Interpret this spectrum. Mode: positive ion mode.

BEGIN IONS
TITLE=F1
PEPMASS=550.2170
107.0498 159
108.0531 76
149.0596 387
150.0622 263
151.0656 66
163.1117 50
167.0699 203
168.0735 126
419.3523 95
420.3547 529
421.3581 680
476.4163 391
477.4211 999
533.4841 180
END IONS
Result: Fragments with one fitting formula: 163.1117 C11H15O+, 107.0498 C7H7O+. Formula: undetermined. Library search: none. Observed at 493 s.

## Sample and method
Run type: standard
Method: reversed phase LC-QTOF
Material: lipid standards
Title: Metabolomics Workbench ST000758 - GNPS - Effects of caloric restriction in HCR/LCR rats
